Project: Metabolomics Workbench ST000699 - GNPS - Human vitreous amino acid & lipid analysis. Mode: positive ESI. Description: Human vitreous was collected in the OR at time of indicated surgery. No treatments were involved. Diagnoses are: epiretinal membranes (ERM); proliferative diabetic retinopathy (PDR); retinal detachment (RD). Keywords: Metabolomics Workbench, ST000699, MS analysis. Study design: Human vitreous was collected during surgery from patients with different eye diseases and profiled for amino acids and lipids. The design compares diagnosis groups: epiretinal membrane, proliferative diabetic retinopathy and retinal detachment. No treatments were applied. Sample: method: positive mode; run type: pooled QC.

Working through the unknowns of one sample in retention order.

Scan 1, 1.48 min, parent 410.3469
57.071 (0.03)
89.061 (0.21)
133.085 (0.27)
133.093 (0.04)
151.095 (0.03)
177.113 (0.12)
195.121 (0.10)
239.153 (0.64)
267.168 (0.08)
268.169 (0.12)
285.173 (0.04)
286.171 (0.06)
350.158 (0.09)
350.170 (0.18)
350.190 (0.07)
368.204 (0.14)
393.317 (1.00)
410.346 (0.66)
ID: The ion is C21H48NO6+. This scan alone may not settle the call.

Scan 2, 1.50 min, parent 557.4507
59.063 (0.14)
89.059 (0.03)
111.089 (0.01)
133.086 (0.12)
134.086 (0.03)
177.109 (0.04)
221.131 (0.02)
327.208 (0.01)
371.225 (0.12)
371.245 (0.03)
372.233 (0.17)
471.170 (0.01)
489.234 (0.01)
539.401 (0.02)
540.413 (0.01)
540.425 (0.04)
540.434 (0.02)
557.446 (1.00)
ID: Precursor loses NH3 to 540.425. Fragments with one fitting formula: 89.059 C4H9O2+.

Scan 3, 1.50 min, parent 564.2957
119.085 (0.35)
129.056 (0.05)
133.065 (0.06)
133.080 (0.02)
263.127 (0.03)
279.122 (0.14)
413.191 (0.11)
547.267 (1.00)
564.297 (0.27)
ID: Ion formula probably C33H42NO7+.
Peak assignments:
m/z 564.297 precursor
m/z 547.267 C33H39O7+ (loss of NH3)
m/z 279.122 C15H19O5+
m/z 133.065 C9H9O+
m/z 119.085 C9H11+

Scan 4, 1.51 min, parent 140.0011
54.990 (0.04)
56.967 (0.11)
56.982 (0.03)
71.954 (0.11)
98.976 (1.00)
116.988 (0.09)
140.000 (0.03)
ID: Likely inorganic or metal-containing ion.

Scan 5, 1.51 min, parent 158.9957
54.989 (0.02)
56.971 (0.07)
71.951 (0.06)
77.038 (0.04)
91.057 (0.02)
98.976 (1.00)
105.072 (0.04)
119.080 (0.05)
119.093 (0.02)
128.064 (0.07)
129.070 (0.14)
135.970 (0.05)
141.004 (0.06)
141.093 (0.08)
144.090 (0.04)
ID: Likely inorganic or metal-containing ion.

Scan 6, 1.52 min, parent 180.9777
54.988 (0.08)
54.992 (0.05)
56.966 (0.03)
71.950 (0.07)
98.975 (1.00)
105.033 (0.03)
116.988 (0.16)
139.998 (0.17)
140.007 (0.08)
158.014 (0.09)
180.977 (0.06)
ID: Likely inorganic or metal-containing ion.

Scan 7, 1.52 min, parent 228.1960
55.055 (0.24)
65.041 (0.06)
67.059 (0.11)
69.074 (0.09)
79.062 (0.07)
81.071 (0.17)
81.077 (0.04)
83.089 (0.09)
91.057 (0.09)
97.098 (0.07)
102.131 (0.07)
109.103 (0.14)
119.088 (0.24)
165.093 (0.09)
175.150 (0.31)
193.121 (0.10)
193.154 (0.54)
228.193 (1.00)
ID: Fragments with one fitting formula: 81.071 C6H9+, 55.055 C4H7+.

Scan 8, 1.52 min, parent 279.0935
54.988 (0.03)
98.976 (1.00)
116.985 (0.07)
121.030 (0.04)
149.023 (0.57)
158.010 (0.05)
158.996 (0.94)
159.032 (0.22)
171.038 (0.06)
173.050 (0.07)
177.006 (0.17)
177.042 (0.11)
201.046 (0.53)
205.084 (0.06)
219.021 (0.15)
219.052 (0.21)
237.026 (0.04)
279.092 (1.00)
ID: The ion is C18H16OP+. Much of the strong signal is not assigned to this ion.

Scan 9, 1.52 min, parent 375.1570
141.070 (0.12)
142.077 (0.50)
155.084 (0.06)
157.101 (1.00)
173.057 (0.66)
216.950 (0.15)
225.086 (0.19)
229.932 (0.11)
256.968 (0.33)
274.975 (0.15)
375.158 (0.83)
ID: Likely formula C22H24O4 ([M+Na]+, ion C22H24NaO4+).
Peak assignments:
m/z 375.158 precursor
m/z 173.057 C9H10NaO2+
m/z 157.101 C12H13+
m/z 142.077 C11H10+•
m/z 141.070 C11H9+

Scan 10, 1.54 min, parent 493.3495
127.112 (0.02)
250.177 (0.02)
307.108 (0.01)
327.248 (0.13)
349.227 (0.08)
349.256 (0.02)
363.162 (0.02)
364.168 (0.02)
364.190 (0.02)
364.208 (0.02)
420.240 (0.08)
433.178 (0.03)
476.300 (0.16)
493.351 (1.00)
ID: The ion is C27H50NaO6+. This scan alone may not settle the call.

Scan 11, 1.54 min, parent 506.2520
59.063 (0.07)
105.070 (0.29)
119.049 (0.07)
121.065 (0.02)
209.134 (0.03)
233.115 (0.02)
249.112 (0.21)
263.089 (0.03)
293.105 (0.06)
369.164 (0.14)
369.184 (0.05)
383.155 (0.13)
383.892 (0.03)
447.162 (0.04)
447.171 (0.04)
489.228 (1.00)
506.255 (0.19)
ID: Ion formula probably C30H36NO6+.
Peak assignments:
m/z 506.255 precursor
m/z 489.228 C30H33O6+ (loss of NH3)
m/z 369.184 C26H25O2+
m/z 249.112 C14H17O4+
m/z 119.049 C8H7O+
m/z 105.070 C8H9+

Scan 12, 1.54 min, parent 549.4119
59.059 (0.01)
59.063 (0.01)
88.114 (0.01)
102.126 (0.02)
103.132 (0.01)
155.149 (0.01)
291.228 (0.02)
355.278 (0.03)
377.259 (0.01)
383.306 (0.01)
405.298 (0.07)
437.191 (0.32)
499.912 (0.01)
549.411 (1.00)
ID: Ion formula probably C31H58NaO6+. This scan alone may not settle the call.

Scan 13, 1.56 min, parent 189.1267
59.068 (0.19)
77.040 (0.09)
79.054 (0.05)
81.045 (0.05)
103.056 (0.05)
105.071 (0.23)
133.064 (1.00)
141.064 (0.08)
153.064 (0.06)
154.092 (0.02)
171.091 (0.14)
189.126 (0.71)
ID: Ion formula probably C13H17O+. This spectrum alone may not be enough to confirm it.
Peak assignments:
m/z 189.126 precursor
m/z 133.064 C9H9O+ (loss of C4H8)
m/z 105.071 C8H9+ (loss of C5H8O)
m/z 79.054 C6H7+

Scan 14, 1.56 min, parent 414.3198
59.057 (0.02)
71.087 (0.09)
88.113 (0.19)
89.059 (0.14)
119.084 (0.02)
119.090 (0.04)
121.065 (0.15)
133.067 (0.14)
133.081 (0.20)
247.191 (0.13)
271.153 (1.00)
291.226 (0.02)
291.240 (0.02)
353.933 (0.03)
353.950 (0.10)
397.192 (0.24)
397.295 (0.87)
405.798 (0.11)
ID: Precursor loses NH3 to 397.295. Candidate ion formulas, none certain: C23H44NO5+ (score 0.87, explains 53%). Assuming C23H44NO5+: peaks explained: 397.295 C23H41O5+, 271.153 C14H23O5+, 247.191 C13H27O4+, 121.065 C8H9O+.

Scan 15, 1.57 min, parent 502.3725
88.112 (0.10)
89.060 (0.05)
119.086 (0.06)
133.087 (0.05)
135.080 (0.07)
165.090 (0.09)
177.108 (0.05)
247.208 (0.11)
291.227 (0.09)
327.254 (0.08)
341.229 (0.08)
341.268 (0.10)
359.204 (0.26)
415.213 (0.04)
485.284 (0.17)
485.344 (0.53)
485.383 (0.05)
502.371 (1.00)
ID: Fragments with one fitting formula: 119.086 C9H11+, 89.060 C4H9O2+, 88.112 C5H14N+.

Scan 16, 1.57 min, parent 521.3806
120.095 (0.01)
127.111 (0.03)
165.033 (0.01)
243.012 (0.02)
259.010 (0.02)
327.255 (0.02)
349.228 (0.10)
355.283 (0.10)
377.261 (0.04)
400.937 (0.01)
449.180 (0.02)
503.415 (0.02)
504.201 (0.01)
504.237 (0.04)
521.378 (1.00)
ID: The ion is C29H54NaO6+.

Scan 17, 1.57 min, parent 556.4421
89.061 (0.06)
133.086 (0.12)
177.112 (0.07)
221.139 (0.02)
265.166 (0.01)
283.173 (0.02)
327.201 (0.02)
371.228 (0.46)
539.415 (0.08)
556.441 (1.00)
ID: [M+NH4]+ of C28H58O9; probably Octaethylene glycol monododecyl ether, CCCCCCCCCCCCOCCOCCOCCOCCOCCOCCOCCOCCO or a near isomer. Class: Organooxygen compounds.
Peak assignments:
m/z 556.441 precursor
m/z 539.415 C28H59O9+ (loss of NH3)
m/z 371.228 C16H35O9+
m/z 327.201 C14H31O8+
m/z 221.139 C10H21O5+
m/z 177.112 C8H17O4+
m/z 133.086 C6H13O3+
m/z 89.061 C4H9O2+
Candidates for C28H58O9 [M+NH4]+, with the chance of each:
71% Octaethylene glycol monododecyl ether, CCCCCCCCCCCCOCCOCCOCCOCCOCCOCCOCCOCCO
29% none of these

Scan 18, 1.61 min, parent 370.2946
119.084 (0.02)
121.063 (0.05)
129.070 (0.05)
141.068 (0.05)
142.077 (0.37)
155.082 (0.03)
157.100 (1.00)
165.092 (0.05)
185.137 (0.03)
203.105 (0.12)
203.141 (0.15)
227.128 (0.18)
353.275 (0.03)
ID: Ion formula probably C21H40NO4+.
Peak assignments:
m/z 227.128 C12H19O4+
m/z 203.105 C13H15O2+
m/z 165.092 C10H13O2+
m/z 157.100 C12H13+
m/z 142.077 C11H10+•
m/z 129.070 C10H9+
Candidates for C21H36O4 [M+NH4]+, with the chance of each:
21% 2-[2-[2-(4-nonylphenoxy)ethoxy]ethoxy]ethanol, CCCCCCCCCc1ccc(OCCOCCOCCO)cc1
4% CCCCCCC(C)(C)c1ccc(OCCOCCOCCO)cc1
75% none of these

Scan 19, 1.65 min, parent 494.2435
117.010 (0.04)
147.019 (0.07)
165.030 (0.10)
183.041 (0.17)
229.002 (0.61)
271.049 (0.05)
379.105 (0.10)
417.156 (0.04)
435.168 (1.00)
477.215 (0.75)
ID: Ion formula probably C22H42NO7P2+. Another ion of the same compound would help confirm this.
Peak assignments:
m/z 477.215 C22H39O7P2+ (loss of NH3)
m/z 435.168 C19H33O7P2+ (loss of C3H9N)
m/z 379.105 C15H25O7P2+
m/z 271.049 C8H17O6P2+
m/z 229.002 C5H11O6P2+
m/z 165.030 C5H10O4P+

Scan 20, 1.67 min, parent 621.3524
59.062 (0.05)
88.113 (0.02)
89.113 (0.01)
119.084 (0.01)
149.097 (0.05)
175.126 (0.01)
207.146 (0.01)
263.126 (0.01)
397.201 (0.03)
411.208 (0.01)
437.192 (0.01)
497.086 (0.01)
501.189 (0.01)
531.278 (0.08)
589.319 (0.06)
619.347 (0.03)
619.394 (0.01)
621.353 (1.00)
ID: Fragments with one fitting formula: 149.097 C10H13O+, 88.113 C5H14N+.

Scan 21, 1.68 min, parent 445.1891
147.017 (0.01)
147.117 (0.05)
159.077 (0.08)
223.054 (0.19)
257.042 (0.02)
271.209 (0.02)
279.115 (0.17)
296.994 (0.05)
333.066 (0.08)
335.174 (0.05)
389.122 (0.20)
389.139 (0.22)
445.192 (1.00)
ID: Fragments with one fitting formula: 147.117 C11H15+. Candidate ion formulas, none certain: C22H29N4O4S+ (score 0.16, explains 73%).

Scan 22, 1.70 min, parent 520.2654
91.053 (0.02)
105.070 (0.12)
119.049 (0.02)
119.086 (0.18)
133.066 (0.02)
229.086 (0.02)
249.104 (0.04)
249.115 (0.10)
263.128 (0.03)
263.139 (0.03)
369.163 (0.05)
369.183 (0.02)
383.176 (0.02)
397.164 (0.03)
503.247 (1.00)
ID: Fragments with one fitting formula: 119.086 C9H11+, 105.070 C8H9+.

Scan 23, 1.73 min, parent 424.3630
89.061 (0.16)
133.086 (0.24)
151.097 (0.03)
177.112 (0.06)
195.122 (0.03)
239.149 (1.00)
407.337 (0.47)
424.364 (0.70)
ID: [M+NH4]+ of C22H46O6; probably Laureth-5, CCCCCCCCCCCCOCCOCCOCCOCCOCCO or a near isomer. Class: Organooxygen compounds.
Peak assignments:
m/z 424.364 precursor
m/z 407.337 C22H47O6+ (loss of NH3)
m/z 239.149 C10H23O6+
Candidates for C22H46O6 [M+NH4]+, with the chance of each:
78% Laureth-5, CCCCCCCCCCCCOCCOCCOCCOCCOCCO
4% CCCCCCCCCCC(C)OCCOCCOCCOCCOCCO
18% none of these

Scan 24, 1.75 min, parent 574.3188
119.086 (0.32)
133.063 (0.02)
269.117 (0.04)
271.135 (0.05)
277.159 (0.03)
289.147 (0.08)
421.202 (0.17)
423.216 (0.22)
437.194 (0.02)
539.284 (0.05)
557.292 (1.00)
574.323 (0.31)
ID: Precursor loses NH3 to 557.292. Fragments with one fitting formula: 119.086 C9H11+.

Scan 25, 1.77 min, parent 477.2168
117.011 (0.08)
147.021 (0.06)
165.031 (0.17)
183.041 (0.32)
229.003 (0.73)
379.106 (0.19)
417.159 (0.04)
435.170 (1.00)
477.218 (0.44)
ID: Ion formula probably C22H39O7P2+. Class: Benzene and substituted derivatives.
Peak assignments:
m/z 477.218 precursor
m/z 435.170 C19H33O7P2+ (loss of C3H6)
m/z 417.159 C19H31O6P2+ (loss of C3H8O)
m/z 379.106 C15H25O7P2+ (loss of C7H14)
m/z 229.003 C5H11O6P2+
m/z 165.031 C5H10O4P+
m/z 147.021 C5H8O3P+
